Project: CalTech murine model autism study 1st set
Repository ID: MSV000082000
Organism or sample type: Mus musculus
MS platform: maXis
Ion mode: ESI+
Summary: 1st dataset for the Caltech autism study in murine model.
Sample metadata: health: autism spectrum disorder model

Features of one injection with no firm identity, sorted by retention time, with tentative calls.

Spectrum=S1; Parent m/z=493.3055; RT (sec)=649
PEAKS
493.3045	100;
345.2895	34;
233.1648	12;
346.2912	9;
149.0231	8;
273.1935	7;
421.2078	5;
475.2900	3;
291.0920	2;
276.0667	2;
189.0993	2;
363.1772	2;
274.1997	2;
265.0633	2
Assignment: Peaks explained: 345.2895 C22H37N2O+, 233.1648 C14H21N2O+. C30H41N2O4+; most likely C30H40N2O4 as [M+H]+. No structure assigned. Class: Benzene and substituted derivatives.

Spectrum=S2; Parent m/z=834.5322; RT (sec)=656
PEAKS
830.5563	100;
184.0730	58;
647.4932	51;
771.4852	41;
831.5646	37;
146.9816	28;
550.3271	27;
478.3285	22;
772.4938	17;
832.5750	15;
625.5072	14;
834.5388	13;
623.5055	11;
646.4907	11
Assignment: Best ion formula, uncertain: C46H77NO10P+.

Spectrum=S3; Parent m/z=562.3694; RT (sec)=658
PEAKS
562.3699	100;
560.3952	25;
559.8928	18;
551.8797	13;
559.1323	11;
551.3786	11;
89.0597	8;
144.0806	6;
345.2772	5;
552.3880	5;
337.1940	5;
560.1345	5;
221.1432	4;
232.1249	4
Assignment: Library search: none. No formula scored well.

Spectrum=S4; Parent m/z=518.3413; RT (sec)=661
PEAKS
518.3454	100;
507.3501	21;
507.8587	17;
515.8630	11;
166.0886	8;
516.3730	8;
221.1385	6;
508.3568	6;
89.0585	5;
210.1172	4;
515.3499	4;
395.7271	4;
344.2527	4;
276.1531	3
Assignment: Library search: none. No formula scored well.

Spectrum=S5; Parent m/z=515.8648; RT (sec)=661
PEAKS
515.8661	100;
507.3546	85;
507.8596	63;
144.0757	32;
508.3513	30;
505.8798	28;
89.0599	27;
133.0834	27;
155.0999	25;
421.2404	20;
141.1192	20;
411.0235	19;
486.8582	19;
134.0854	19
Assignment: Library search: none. No formula scored well.

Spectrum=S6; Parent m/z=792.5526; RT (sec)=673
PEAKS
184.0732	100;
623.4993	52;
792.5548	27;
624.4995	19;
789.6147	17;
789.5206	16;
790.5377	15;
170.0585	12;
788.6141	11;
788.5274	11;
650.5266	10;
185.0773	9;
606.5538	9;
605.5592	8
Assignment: Assigned ions: 650.5266 C39H73NO4P+, 624.4995 C40H66NO4+, 605.5592 C43H73O+, 184.0732 C5H15NO4P+, 170.0585 C11H8NO+. Best ion formula, uncertain: C45H79NO8P+. Class: Glycerophospholipids.

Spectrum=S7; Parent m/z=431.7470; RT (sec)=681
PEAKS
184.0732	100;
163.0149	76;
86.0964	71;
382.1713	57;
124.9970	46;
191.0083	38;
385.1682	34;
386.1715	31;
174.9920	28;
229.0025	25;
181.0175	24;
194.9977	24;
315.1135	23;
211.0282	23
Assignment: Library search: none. No formula scored well.

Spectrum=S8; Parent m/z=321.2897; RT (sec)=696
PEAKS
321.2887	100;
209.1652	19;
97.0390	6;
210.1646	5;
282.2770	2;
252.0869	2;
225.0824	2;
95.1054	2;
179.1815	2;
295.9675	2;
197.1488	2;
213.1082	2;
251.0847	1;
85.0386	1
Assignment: Main product ions: 209.1652 C12H21N2O+, 97.0390 C4H5N2O+. Best ion formula, uncertain: C20H37N2O+.
Ranked candidates for C20H36N2O [M+H]+: CCCCCC=CC=CC1CN(C(C)(C)C)C(=O)N1C(C)(C)C, p=17% | not listed, p=83%

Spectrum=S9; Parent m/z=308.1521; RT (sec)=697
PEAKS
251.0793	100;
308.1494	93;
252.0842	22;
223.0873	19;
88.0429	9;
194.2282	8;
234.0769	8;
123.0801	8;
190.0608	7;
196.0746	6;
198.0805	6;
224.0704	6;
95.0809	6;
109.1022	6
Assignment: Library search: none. Candidate ion formulas, none certain: C16H23ClN3O+, score 0.16.

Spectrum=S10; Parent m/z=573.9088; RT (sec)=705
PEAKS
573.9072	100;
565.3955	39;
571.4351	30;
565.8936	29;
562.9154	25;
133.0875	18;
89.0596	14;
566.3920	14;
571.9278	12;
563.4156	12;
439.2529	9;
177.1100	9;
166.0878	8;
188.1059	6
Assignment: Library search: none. No formula scored well.

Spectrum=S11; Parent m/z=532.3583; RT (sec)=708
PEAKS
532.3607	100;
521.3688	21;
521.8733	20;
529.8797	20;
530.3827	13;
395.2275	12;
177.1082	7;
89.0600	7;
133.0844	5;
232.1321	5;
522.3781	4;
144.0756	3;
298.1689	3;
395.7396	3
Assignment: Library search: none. No formula scored well.

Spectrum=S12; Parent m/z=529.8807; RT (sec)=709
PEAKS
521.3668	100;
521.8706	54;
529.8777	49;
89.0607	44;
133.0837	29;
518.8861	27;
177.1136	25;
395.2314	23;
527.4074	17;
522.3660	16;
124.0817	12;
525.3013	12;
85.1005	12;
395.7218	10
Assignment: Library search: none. No formula scored well.

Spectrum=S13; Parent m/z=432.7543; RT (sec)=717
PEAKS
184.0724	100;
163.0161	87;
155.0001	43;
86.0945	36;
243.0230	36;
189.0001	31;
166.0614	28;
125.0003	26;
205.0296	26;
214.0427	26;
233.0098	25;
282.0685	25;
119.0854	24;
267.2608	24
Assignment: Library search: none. No formula scored well.

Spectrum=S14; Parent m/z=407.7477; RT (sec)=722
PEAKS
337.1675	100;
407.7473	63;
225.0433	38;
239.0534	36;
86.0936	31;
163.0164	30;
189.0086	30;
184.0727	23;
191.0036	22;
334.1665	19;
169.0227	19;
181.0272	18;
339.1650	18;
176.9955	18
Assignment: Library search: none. No formula scored well.

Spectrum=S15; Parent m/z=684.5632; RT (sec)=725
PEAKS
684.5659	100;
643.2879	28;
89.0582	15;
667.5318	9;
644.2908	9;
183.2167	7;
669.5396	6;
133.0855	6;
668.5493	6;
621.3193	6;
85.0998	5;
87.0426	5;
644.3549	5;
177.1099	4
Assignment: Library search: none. No formula scored well. Mass differences fit NH3 to 667.5318.

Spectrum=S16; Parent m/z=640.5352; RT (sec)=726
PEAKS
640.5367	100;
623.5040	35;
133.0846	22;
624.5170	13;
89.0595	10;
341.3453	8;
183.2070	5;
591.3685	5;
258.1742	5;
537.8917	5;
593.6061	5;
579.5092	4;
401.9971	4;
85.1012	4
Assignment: Fragment formulas: 623.5040 C34H71O9+, 85.1012 C6H13+. Best ion formula, uncertain: C34H74NO9+.
Ranked candidates for C34H70O9 [M+NH4]+: CCCCCCCCCCCCCCCCCCOCCOCCOCCOCCOCCOCCOCCOCCO, p=37% | not listed, p=63%

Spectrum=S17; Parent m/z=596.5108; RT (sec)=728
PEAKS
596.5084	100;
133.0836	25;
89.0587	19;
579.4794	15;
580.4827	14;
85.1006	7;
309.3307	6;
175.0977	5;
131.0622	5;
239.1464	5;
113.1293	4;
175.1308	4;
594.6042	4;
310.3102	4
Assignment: Main product ions: 579.4794 C32H67O8+, 310.3102 C20H40NO+, 239.1464 C10H23O6+, 85.1006 C6H13+. Best ion formula, uncertain: C32H70NO8+.

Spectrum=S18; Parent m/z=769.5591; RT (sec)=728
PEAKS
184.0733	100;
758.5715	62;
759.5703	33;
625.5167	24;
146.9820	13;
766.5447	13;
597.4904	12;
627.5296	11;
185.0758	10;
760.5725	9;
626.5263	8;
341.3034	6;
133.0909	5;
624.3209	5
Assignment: Best ion formula, uncertain: C43H79NO8P+. What was isolated is the M+1 isotope of that ion.

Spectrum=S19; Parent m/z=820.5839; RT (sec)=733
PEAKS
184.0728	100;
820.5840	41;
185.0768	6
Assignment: C47H83NO8P+; most likely C47H82NO8P as [M+H]+. No structure assigned. Class: Glycerophospholipids.

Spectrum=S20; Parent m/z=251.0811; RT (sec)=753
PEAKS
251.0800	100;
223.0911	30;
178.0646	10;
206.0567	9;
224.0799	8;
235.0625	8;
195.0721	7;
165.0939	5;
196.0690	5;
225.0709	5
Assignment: Best ion formula, uncertain: C15H11N2O2+.

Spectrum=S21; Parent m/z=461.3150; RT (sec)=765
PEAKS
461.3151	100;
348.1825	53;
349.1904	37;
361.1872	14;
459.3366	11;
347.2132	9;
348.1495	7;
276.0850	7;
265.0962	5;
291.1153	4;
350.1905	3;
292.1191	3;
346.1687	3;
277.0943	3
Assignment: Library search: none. Candidate ion formulas, none certain: C30H41N2O2+, score 0.78; C22H45N4O4S+, score 0.08. The first would be C30H40N2O2 as [M+H]+. Under C30H41N2O2+: main product ions: 361.1872 C23H25N2O2+, 349.1904 C22H25N2O2+, 277.0943 C17H13N2O2+, 265.0962 C16H13N2O2+.

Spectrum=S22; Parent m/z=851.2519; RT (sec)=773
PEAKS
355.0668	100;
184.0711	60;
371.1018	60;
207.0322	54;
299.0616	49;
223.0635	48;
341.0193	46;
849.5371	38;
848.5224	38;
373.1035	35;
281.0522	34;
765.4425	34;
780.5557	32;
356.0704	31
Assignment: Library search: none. No formula scored well.

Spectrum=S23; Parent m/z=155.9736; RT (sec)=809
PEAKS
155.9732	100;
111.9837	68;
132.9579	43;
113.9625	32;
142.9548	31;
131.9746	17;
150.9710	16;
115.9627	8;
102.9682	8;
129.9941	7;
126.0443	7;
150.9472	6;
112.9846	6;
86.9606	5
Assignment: Likely inorganic or metal-containing ion.

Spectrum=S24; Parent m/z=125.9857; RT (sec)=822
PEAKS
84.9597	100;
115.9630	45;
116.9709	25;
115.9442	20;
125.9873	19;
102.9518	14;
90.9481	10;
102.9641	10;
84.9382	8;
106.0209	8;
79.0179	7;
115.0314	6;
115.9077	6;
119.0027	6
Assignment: Likely inorganic or metal-containing ion.
